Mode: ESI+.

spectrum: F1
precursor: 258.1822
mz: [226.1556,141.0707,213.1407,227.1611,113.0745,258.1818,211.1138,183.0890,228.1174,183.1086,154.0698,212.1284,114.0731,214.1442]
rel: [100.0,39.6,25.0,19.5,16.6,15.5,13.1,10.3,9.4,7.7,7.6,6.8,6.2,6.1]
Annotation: Mass differences fit CH4O to 226.1556. Observed at 3.0 min.

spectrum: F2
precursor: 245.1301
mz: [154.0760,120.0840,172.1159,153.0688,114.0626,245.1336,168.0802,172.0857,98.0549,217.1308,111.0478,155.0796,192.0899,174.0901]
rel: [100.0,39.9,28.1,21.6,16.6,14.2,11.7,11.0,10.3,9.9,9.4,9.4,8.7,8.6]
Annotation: Best ion formula, uncertain: C14H17N2O2+. Some main peaks are unassigned, so the spectrum may be mixed. Observed at 3.0 min.

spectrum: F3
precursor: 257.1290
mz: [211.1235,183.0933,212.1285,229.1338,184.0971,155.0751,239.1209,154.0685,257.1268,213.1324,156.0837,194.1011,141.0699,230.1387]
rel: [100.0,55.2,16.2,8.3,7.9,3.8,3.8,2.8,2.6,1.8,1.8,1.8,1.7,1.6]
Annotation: Mass differences fit CH2O2 to 211.1235. Tentative formulas, best first: C14H22ClO2+ (score 0.14, explains 54%). Observed at 3.0 min.

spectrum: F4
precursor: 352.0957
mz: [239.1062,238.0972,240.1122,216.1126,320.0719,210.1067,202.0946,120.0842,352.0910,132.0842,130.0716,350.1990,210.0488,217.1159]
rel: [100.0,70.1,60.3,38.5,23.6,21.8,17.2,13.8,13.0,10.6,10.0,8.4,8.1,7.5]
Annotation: Mass differences fit CH4O to 320.0719. Tentative formulas, best first: C15H18N3O5S+ (score 0.67, explains 86%). The first would be C15H17N3O5S as [M+H]+. Assuming C15H18N3O5S+: assigned ions: 320.0719 C14H14N3O4S+, 240.1122 C14H14N3O+, 238.0972 C14H12N3O+, 216.1126 C12H14N3O+. Observed at 3.2 min.

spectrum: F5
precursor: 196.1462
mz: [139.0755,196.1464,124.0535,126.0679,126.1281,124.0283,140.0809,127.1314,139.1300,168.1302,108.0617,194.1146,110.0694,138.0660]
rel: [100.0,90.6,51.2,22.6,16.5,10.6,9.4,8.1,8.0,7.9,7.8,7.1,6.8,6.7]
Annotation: Small ions: 126.1281 C8H16N+. Tentative formulas, best first: C8H23NO2P+ (score 0.08, explains 38%). Observed at 3.3 min.

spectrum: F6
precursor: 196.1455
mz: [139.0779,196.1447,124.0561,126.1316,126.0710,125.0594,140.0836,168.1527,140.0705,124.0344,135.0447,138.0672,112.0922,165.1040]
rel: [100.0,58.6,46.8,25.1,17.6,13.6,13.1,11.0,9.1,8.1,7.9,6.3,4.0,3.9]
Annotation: Composition C10H18N3O+; not identified further. A better scan would help confirm this. Some main peaks are unassigned, so the spectrum may be mixed. Observed at 3.3 min.

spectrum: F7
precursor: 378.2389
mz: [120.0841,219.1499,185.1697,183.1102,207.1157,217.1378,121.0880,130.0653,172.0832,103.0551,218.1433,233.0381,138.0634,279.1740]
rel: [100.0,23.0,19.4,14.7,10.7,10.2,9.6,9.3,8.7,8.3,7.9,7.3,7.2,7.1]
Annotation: Ion C20H32N3O4+, likely [M+H]+ of C20H31N3O4; structure open. Some main peaks are unassigned, so the spectrum may be mixed. Observed at 3.3 min.

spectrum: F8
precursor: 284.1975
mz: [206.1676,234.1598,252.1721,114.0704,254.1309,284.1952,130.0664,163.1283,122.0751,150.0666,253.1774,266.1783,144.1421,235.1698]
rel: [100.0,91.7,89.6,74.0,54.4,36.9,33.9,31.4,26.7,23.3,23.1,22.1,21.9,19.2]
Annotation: Best ion formula, uncertain: C14H26N3O3+. A better scan would help confirm this. Observed at 3.4 min.

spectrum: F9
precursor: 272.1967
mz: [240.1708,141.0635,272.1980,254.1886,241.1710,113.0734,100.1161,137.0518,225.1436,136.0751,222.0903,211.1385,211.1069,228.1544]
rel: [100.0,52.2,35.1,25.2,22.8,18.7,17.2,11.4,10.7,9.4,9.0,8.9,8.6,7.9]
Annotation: Mass differences fit H2O to 254.1886, CH4O to 240.1708. Observed at 3.5 min.

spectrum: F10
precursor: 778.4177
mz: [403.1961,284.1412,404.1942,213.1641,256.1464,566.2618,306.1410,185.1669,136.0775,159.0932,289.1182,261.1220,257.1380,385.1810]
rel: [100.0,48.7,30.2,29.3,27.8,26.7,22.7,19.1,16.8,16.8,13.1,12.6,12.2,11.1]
ion: [null,null,null,"C16H21+","C15H18N3O+",null,"C10H20N5O6+","C10H21N2O+","C8H10NO+","C10H11N2+",null,null,null,null]
Annotation: [M+H]+ of C40H55N7O9; a weak lead is CCC(C)C(N)C(=O)NC(C(=O)NC(Cc1ccc(O)cc1)C(=O)N1CCCC1C(=O)NC(Cc1c[nH]c2ccccc12)C(=O)NC(C(=O)O)C(C)O)C(C)C or something close to it. Class: Polypeptides. Estimated probability 0.52. Observed at 3.6 min.
Possible structures for C40H55N7O9 [M+H]+ (probability): CCC(C)C(N)C(=O)NC(C(=O)NC(Cc1ccc(O)cc1)C(=O)N1CCCC1C(=O)NC(Cc1c[nH]c2ccccc12)C(=O)NC(C(=O)O)C(C)O)C(C)C: 23% | something else: 77%

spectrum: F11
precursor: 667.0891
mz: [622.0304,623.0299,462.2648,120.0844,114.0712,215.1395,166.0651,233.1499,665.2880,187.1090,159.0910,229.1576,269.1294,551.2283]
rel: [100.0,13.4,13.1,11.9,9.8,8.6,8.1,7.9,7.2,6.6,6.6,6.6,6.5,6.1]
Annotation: Composition C30H28NaO12S2+; not identified further. Another ion of the same compound would help confirm this. Some main peaks are unassigned, so the spectrum may be mixed. Observed at 3.7 min.

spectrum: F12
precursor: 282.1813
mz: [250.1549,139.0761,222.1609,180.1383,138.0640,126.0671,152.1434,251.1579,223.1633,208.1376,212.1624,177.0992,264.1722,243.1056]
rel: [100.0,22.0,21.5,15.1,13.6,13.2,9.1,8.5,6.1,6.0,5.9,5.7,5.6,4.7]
ion: ["C13H20N3O2+ (CH4O lost)","C8H11O2+","C12H20N3O+ (C2H4O2 lost)","C11H18NO+",null,"C5H8N3O+","C10H18N+",null,null,null,null,null,"C14H22N3O2+ (H2O lost)",null]
Annotation: Ion C14H24N3O3+, likely [M+H]+ of C14H23N3O3; structure open. Estimated probability 0.80. Observed at 3.7 min.

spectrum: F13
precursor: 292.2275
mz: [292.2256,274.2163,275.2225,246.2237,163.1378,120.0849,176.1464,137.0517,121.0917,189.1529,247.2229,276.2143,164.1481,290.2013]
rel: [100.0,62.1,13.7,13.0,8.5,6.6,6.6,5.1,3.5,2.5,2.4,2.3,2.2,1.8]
ion: ["C18H30NO2+ precursor","C18H28NO+ (H2O lost)",null,"C17H28N+ (CH2O2 lost)",null,null,null,null,null,null,null,null,null,null]
Annotation: Ion C18H30NO2+, likely [M+H]+ of C18H29NO2; structure open. A better scan would help confirm this. Estimated probability 0.78. Observed at 4.0 min.

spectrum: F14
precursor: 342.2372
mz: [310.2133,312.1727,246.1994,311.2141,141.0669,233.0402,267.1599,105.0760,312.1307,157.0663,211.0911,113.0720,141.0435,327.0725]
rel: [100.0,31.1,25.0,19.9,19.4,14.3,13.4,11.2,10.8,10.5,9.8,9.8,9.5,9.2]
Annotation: Mass differences fit CH4O to 310.2133. Small ions: 113.0720 C5H9N2O+. Observed at 4.1 min.

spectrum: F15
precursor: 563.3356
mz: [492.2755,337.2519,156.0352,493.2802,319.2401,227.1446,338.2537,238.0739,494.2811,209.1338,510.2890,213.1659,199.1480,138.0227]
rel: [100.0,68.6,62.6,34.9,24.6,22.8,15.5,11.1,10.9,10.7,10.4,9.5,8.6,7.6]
ion: ["C27H42NO5S+ (H9NO3 lost)",null,null,null,null,null,null,null,null,null,"C27H44NO6S+ (2 H2O + NH3 lost)",null,"C15H19+","C3H8NO3S+"]
Annotation: [M+NH4]+ of C27H47NO8S; best candidate, uncertain: CC(CCC(=O)NC(CO)CS(=O)(=O)O)C1CCC2C3C(O)CC4CC(O)CCC4(C)C3CC(O)C12C. Class: Steroids and steroid derivatives. Estimated probability 0.51. Observed at 4.2 min.
Possible structures for C27H47NO8S [M+NH4]+ (probability): CC(CCC(=O)NC(CO)CS(=O)(=O)O)C1CCC2C3C(O)CC4CC(O)CCC4(C)C3CC(O)C12C: 51% | CC(CCC(=O)NCC(O)CS(=O)(=O)O)C1CCC2C3C(O)CC4CC(O)CCC4(C)C3CC(O)C12C (in silico): 6% | something else: 43%

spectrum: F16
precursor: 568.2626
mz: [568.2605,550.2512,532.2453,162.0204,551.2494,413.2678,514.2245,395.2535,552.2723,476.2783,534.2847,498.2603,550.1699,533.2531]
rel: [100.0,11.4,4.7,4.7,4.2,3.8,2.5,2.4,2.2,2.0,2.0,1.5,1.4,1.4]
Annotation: Mass differences fit H2O to 550.2512, 2 H2O to 532.2453. Tentative formulas, best first: C28H43NO9P+ (score 0.16, explains 84%). Observed at 4.4 min.

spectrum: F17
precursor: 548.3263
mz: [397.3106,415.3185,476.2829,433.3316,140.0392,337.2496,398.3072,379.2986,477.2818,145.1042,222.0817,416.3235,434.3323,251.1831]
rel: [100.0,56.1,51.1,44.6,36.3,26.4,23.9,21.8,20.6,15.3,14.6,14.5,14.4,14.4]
ion: ["C24H45O2S+",null,"C27H42NO4S+ (H8O4 lost)","C24H49O4S+","C3H10NO3S+","C24H33O+",null,null,null,"C8H17S+","C8H16NO4S+",null,null,null]
Annotation: Best ion formula, uncertain: C27H50NO8S+. Estimated probability 0.67. Observed at 4.5 min.

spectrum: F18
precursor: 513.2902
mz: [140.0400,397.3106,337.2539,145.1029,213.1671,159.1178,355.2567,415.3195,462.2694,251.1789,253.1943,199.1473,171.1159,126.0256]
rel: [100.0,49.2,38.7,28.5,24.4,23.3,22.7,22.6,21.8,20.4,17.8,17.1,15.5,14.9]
ion: [null,"C24H45O2S+",null,"C11H13+","C13H25S+","C12H15+",null,"C27H43O3+ (H2O4S lost)",null,"C19H23+","C19H25+","C15H19+","C13H15+",null]
Annotation: Best ion formula, uncertain: C27H45O7S+. A better scan would help confirm this. Estimated probability 0.63. Observed at 4.5 min.

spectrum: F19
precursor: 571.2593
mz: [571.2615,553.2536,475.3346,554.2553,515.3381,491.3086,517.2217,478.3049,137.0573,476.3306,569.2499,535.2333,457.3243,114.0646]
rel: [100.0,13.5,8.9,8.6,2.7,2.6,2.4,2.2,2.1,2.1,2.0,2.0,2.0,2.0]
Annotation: Mass differences fit H2O to 553.2536, SO3 to 491.3086. Small ions: 114.0646 C4H8N3O+. Observed at 4.8 min.

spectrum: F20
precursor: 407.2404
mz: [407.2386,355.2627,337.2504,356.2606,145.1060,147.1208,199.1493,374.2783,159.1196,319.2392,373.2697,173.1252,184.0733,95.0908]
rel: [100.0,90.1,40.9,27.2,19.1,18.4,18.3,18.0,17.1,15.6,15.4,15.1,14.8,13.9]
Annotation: Unassigned. Observed at 5.3 min.

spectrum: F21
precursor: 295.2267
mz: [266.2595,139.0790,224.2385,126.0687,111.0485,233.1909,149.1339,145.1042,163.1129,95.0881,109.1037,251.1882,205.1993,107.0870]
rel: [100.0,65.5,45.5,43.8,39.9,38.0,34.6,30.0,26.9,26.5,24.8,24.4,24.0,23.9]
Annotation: Best ion formula, uncertain: C18H31O3+. Observed at 5.5 min.

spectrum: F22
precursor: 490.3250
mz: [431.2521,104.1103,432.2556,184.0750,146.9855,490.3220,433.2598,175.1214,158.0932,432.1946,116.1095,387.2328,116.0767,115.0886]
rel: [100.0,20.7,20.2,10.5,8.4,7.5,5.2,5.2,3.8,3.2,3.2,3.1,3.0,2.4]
ion: ["C20H41NaO6P+ (C3H9N lost)",null,null,null,"C4H4O4P+","C23H50NNaO6P+ precursor",null,null,null,null,null,null,null,null]
Annotation: Tentatively the lipid LPC O-15:0 (C23H50NO6P, [M+Na]+). Estimated probability 0.59. Observed at 5.8 min.

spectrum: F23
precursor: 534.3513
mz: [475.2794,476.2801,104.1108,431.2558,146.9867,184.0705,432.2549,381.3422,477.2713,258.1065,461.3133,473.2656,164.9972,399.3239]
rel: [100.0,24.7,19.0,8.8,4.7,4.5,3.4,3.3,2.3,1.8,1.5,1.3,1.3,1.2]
ion: ["C22H45NaO7P+ (C3H9N lost)",null,null,"C20H41NaO6P+",null,null,null,null,null,null,null,null,null,null]
Annotation: Ion C25H54NNaO7P+, likely [M+Na]+ of C25H54NO7P; structure open. Class: Glycerophospholipids. A better scan would help confirm this. Estimated probability 0.91. Observed at 5.8 min.
Possible structures for C25H54NO7P [M+Na]+ (probability): 1-O-(2-methoxyhexadecyl)-glycerol-3-phosphocholine, CCCCCCCCCCCCCCC(COCC(O)COP(=O)([O-])OCC[N+](C)(C)C)OC: 48% | CCCCCCCCCCCCCCCC(C)(O)OCC(O)COP(=O)([O-])OCC[N+](C)(C)C: 5% | CCCCCCCCCCCCCCCCOCC(COP(=O)([O-])OCC[N+](C)(C)C)OCO (in silico): 3% | something else: 44%

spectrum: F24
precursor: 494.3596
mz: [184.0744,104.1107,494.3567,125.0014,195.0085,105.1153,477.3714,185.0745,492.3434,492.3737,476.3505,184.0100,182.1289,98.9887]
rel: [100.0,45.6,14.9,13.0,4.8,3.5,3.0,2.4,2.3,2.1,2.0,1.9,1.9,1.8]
ion: [null,null,"C25H53NO6P+ precursor","C2H6O4P+",null,null,null,null,null,null,null,null,null,null]
Annotation: Probably LPC O-17:1, C25H52NO6P, as [M+H]+. Estimated probability 0.86. Observed at 6.0 min.

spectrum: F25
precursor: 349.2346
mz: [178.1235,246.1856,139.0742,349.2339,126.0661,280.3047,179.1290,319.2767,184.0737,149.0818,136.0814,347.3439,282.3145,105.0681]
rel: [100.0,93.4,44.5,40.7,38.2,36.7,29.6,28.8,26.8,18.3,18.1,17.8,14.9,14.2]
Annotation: Best ion formula, uncertain: C21H33O4+. A better scan would help confirm this. Observed at 6.3 min.

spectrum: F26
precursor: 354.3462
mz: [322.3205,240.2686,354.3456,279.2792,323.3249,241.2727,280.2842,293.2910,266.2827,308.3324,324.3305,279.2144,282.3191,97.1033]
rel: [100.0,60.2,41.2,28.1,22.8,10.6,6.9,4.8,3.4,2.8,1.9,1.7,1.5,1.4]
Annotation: Mass differences fit CH4O to 322.3205. Tentative formulas, best first: C21H44N3O+ (score 0.39, explains 62%). Observed at 6.3 min.

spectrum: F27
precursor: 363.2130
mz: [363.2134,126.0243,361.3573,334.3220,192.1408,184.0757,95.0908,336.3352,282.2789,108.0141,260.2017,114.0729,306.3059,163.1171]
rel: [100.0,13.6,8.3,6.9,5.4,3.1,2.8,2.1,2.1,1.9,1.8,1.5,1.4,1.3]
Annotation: Composition C19H32NaO5+; not identified further. Another ion of the same compound would help confirm this. Observed at 6.5 min.

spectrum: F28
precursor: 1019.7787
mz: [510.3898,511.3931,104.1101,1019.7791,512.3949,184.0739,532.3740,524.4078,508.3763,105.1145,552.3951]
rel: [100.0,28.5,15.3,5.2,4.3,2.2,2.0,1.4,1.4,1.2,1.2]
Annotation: Tentatively the lipid LPC O-18:0 (C26H56NO6P, [2M+H]+). Another ion of the same compound would help confirm this. Estimated probability 0.64. Observed at 6.6 min.

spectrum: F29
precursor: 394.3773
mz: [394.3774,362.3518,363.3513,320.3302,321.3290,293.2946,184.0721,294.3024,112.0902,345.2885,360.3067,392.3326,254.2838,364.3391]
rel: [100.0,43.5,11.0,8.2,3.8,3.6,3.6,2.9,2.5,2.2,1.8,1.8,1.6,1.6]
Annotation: Mass differences fit CH4O to 362.3518. Tentative formulas, best first: C24H48N3O+ (score 0.22, explains 57%). Observed at 6.7 min.

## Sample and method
Source given for the study: animalia
Instrument: maXis
Preparation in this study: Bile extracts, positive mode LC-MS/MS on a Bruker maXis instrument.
Material: bile
Method: positive mode LC-MS/MS, maXis
Title: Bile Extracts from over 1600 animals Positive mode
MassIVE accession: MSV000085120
